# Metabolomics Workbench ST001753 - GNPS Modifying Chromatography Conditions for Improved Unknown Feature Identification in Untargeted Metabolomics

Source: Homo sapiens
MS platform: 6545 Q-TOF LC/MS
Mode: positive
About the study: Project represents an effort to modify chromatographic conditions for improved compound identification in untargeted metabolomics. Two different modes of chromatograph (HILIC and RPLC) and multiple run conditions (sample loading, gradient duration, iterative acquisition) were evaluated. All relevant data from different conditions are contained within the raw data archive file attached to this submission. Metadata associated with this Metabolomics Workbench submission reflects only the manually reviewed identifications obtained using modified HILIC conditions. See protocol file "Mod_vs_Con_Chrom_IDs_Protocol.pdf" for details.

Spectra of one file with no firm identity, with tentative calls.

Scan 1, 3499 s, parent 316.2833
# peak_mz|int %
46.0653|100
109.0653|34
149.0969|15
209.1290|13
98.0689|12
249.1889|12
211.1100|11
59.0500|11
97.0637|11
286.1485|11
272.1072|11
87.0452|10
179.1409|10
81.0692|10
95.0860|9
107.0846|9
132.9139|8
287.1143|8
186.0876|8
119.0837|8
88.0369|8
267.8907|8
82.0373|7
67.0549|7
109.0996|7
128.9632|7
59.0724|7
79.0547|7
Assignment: Small ions: 109.0653 C7H9O+, 95.0860 C7H11+, 79.0547 C6H7+, 67.0549 C5H7+, 59.0500 C3H7O+, 46.0653 C2H8N+. Tentative formulas, best first: C18H38NO3+ (48% of fragment height). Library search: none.

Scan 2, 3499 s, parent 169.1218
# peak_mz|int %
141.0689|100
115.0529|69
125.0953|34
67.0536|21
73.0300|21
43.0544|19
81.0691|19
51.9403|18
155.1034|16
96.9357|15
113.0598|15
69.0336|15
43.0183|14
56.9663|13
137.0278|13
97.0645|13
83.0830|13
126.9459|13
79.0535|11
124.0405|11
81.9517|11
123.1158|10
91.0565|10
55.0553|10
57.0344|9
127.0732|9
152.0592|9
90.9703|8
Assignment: The ion is C10H17O2+. Some main peaks are unassigned, so the spectrum may be mixed.

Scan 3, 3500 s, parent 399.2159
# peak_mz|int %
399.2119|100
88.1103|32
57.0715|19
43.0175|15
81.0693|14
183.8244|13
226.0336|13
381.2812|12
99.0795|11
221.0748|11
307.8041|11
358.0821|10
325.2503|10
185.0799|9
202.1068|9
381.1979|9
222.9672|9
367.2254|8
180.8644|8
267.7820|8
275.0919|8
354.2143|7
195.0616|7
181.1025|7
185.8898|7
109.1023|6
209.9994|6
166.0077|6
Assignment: Small ions: 81.0693 C6H9+, 43.0175 C2H3O+. No confident formula. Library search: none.

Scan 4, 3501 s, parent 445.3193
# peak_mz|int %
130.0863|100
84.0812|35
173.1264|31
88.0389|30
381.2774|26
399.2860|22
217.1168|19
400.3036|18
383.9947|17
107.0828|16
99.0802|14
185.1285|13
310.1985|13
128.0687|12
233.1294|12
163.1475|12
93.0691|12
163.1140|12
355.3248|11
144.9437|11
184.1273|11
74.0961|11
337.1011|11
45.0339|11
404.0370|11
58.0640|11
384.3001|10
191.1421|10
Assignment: Small ions: 163.1475 C12H19+, 88.0389 C3H6NO2+, 84.0812 C5H10N+, 74.0961 C4H12N+, 58.0640 C3H8N+, 45.0339 C2H5O+. Commonly read as 84.0812 (lysine or pipecolate immonium), though other structures fit. No confident formula. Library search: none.

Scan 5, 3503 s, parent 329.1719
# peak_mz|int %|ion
311.1604|100|C18H24NaO3+ loss of H2O
199.0728|76|C11H12NaO2+ loss of C7H14O2
149.1302|55|
98.9828|54|
109.1002|41|C8H13+
329.1698|41|precursor
311.1865|36|
91.0495|34|
73.0838|33|
91.0385|29|C3H7O3+
81.0688|29|C6H9+
55.0542|29|C4H7+
105.0708|28|C8H9+
200.0565|28|
72.0814|27|
185.0539|27|
57.0328|26|C3H5O+
251.2014|25|
133.1020|23|C10H13+ loss of C8H13NaO4
293.2234|22|
283.1611|21|
255.0453|20|
69.0698|20|C5H9+
197.0573|19|C11H10NaO2+ loss of C7H16O2
93.0694|19|C7H9+
71.0493|19|C4H7O+
165.8710|19|
275.1425|18|
Assignment: Best ion formula, uncertain: C18H26NaO4+.

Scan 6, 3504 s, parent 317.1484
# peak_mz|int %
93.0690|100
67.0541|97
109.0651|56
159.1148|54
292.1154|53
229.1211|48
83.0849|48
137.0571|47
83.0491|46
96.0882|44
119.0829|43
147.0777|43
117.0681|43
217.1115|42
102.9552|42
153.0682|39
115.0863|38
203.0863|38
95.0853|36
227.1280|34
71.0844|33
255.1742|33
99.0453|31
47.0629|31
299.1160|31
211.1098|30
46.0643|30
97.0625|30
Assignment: Small ions: 115.0863 C5H11N2O+, 95.0853 C7H11+, 83.0849 C6H11+, 71.0844 C5H11+, 67.0541 C5H7+, 46.0643 C2H8N+. No confident formula. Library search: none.

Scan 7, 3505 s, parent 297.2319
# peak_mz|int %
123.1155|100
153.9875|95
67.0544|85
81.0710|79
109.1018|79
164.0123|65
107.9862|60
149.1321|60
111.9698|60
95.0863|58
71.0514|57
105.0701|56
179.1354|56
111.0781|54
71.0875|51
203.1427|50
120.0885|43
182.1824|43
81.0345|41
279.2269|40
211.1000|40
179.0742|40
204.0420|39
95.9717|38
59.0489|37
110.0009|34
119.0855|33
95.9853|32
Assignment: Small ions: 149.1321 C11H17+, 119.0855 C9H11+, 109.1018 C8H13+, 105.0701 C8H9+, 95.0863 C7H11+, 81.0345 C5H5O+, 67.0544 C5H7+, 59.0489 C3H7O+. No confident formula. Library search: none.

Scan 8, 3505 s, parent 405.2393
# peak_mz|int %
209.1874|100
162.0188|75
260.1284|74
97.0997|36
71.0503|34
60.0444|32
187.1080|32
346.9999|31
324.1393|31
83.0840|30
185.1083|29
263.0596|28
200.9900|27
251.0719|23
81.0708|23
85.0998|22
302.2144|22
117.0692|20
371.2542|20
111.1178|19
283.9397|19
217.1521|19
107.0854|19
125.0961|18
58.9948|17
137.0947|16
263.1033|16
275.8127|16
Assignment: Small ions: 117.0692 C9H9+, 111.1178 C8H15+, 107.0854 C8H11+, 81.0708 C6H9+, 71.0503 C4H7O+, 60.0444 C2H6NO+. No confident formula. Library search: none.
